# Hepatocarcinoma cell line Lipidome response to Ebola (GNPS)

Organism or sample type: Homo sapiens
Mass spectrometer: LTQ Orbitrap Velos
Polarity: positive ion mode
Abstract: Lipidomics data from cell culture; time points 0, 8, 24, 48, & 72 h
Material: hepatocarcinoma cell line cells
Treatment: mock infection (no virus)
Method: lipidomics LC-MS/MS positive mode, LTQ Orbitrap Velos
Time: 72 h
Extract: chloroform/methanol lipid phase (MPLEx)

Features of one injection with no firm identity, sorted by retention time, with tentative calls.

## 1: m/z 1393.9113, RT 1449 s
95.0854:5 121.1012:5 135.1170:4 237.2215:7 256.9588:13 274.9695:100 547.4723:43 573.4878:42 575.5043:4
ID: A weak lead: CL 66:5, C75H136O17P2, [M+Na]+. Confidence 0.56.
Assigned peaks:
- 274.9695: C3H10NaO9P2+
- 256.9588: C3H8NaO8P2+
- 237.2215: C16H29O+
- 135.1170: C10H15+
- 121.1012: C9H13+
- 95.0854: C7H11+

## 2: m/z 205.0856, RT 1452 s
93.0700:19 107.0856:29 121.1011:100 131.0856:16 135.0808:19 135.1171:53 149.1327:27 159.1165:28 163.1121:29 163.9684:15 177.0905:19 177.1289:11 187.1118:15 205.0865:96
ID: Ion formula C12H13O3+; adduct and structure open. A better scan would help confirm this. Confidence 0.92.
Assigned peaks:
- 205.0865: precursor
- 177.0905: C11H13O2+
- 135.0808: C9H11O+
- 131.0856: C10H11+
- 121.1011: C9H13+
- 107.0856: C8H11+
- 93.0700: C7H9+

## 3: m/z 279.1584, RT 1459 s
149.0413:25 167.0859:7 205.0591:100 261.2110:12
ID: Ion formula C16H23O4+; adduct and structure open. A better scan would help confirm this. Some main peaks are unassigned, so the spectrum may be mixed.

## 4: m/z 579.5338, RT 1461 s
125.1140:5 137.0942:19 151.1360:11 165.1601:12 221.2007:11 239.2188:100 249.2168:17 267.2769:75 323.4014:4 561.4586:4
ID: Ion formula C37H71O4+; adduct and structure open. A better scan would help confirm this.

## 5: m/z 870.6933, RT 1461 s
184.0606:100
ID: C50H97NO8P+; most likely C50H96NO8P as [M+H]+. No structure assigned. A better scan would help confirm this. Confidence 0.84.
Assigned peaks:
- 184.0606: C8H10NO4+

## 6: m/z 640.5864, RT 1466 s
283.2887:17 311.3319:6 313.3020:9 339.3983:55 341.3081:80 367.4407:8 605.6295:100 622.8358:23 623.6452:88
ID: Ion formula probably C39H78NO5+. Some main peaks are unassigned, so the spectrum may be mixed.

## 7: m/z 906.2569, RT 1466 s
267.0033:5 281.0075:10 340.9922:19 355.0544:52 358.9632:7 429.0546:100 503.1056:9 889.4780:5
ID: Likely siloxane background ion. A better scan would help confirm this. Confidence 0.93.

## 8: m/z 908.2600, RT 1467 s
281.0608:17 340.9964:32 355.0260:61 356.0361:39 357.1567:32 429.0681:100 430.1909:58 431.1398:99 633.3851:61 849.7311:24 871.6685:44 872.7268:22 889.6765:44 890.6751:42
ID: Likely siloxane background ion. A better scan would help confirm this. Confidence 0.93.

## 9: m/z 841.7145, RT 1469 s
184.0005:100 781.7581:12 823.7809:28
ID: Likely the lipid SM 44:2;O2 (C49H97N2O6P, [M+H]+). A better scan would help confirm this. Confidence 0.86.
Assigned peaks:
- 184.0005: C3H7NO6P+

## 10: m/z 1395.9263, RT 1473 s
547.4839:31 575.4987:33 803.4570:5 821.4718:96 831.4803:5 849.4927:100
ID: Ion formula probably C75H138NaO17P2+. A better scan would help confirm this. Some main peaks are unassigned, so the spectrum may be mixed.

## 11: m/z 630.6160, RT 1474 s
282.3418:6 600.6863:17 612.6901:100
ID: Ion formula C42H80NO2+; adduct and structure open. A better scan would help confirm this. Some main peaks are unassigned, so the spectrum may be mixed.

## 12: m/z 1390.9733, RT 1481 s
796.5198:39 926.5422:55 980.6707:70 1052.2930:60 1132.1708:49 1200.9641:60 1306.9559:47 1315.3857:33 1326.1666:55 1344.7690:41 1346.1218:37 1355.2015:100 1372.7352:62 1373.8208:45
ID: Ion formula probably C75H142NO17P2+. This ion alone may not settle the call.

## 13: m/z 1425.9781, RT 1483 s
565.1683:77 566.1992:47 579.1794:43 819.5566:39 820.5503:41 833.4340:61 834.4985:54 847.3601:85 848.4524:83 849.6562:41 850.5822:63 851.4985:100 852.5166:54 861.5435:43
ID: Ion formula probably C77H144NaO17P2+. A better scan would help confirm this. Some main peaks are unassigned, so the spectrum may be mixed.

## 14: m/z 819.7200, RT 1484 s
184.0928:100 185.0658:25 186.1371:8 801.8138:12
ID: Ion formula probably C47H98N2O6P+. What was isolated is the M+2 isotope of that ion.

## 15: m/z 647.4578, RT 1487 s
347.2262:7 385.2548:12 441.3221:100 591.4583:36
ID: Ion formula C42H64O3P+; adduct and structure open. A better scan would help confirm this.

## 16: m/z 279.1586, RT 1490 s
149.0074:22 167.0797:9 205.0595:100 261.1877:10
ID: Ion formula probably C16H23O4+. A better scan would help confirm this. Some main peaks are unassigned, so the spectrum may be mixed.

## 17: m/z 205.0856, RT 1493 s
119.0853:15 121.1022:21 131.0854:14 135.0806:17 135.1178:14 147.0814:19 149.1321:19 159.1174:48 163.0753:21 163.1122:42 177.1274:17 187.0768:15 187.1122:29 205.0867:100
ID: Ion formula probably C12H13O3+. The call may need more than this one scan.

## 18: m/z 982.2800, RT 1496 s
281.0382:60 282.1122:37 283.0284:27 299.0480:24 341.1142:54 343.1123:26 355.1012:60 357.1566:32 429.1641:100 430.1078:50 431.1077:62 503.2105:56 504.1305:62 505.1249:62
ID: Ion formula probably C43H52NO25+. Class: Flavonoids. Confidence 0.78.
Assigned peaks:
- 505.1249: C13H29O20+
- 504.1305: C27H22NO9+
- 503.2105: C23H35O12+
- 430.1078: C28H16NO4+
- 429.1641: C34H21+
- 357.1566: C20H23NO5+•
- 355.1012: C16H19O9+
- 343.1123: C26H15O+
- 283.0284: C8H11O11+
- 282.1122: C17H16NO3+

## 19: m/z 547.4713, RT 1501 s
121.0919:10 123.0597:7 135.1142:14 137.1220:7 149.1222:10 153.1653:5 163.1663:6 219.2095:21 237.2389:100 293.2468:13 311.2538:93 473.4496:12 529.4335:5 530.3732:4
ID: Ion formula probably C35H63O4+. Some main peaks are unassigned, so the spectrum may be mixed.

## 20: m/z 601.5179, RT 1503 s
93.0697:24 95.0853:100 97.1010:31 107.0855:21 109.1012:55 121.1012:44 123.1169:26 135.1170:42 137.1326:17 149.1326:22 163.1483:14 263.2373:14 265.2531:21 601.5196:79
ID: C39H69O4+; most likely C39H70O5 as [M+H-H2O]+. No structure assigned. Confidence 0.83.
Assigned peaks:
- 601.5196: precursor
- 265.2531: C18H33O+
- 263.2373: C18H31O+
- 163.1483: C12H19+
- 149.1326: C11H17+
- 137.1326: C10H17+
- 135.1170: C10H15+
- 123.1169: C9H15+
- 121.1012: C9H13+
- 109.1012: C8H13+
- 107.0855: C8H11+
- 97.1010: C7H13+
- 95.0853: C7H11+
- 93.0697: C7H9+

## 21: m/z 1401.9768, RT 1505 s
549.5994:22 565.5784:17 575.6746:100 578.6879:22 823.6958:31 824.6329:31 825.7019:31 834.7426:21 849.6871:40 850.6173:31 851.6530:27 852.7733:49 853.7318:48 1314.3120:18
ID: Ion formula probably C77H143O17P2+. This ion alone may not settle the call. Some main peaks are unassigned, so the spectrum may be mixed.

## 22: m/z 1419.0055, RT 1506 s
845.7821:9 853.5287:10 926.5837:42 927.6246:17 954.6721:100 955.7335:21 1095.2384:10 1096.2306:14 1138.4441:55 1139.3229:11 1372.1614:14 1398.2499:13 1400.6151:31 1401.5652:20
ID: Ion formula probably C77H146NO17P2+. This ion alone may not settle the call.

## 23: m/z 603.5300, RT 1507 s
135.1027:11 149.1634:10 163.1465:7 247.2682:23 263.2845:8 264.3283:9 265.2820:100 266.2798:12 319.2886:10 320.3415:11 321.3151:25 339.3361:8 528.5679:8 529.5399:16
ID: Ion formula C39H71O4+; adduct and structure open. A better scan would help confirm this.

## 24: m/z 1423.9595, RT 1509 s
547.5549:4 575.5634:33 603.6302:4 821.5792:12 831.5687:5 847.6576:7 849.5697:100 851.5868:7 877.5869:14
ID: Ion formula probably C77H142NaO17P2+. A better scan would help confirm this. Some main peaks are unassigned, so the spectrum may be mixed.

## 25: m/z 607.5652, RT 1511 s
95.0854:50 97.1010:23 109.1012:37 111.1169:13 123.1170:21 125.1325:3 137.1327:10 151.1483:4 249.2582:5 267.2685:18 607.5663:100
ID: Ion formula C39H75O4+; adduct and structure open. Class: Glycerolipids. Confidence 1.00.
Assigned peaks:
- 607.5663: precursor
- 267.2685: C18H35O+
- 249.2582: C18H33+
- 151.1483: C11H19+
- 137.1327: C10H17+
- 125.1325: C9H17+
- 123.1170: C9H15+
- 111.1169: C8H15+
- 109.1012: C8H13+
- 97.1010: C7H13+
- 95.0854: C7H11+

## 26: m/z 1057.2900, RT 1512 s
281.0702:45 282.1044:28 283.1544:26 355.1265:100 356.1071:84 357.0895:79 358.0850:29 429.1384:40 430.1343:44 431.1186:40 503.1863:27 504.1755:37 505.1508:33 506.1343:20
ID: Likely siloxane background ion. A better scan would help confirm this. Confidence 0.93.

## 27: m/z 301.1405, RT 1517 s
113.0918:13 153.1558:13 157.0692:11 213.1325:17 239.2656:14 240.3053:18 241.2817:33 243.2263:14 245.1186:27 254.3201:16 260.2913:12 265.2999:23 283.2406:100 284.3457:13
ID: Ion formula probably C16H22NaO4+. Some main peaks are unassigned, so the spectrum may be mixed.

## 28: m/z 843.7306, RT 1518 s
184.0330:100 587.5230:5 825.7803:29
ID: Ion formula probably C49H100N2O6P+. A better scan would help confirm this. Some main peaks are unassigned, so the spectrum may be mixed.

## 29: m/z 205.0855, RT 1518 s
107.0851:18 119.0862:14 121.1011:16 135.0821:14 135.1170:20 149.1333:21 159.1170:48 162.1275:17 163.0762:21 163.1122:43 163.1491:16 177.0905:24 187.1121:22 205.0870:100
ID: Ion formula probably C12H13O3+.
